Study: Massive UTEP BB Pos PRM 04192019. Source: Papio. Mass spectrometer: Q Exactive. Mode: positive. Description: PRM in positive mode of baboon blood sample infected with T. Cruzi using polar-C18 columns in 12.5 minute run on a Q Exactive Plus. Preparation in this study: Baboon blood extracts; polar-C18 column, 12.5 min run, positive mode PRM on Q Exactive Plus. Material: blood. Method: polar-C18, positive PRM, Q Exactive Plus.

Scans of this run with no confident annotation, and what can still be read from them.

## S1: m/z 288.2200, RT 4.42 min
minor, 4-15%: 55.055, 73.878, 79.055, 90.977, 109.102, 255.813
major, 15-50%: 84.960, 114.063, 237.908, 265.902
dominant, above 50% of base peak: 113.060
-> Low-mass fragments fit 109.102 C8H13+, 79.055 C6H7+, 55.055 C4H7+. No formula scored well. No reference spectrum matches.

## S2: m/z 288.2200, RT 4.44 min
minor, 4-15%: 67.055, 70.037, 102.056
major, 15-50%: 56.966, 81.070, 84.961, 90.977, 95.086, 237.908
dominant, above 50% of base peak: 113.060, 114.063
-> Low-mass fragments fit 102.056 C4H8NO2+, 95.086 C7H11+, 81.070 C6H9+, 67.055 C5H7+. No formula scored well. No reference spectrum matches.

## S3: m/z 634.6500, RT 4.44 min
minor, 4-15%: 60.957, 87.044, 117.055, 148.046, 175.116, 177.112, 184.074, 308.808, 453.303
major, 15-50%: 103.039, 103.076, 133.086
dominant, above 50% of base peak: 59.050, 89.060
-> Low-mass fragments fit 117.055 C5H9O3+, 103.039 C4H7O3+, 89.060 C4H9O2+, 87.044 C4H7O2+, 59.050 C3H7O+. Commonly read as 89.060 (polyethylene glycol unit), though other structures fit. No formula scored well. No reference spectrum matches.
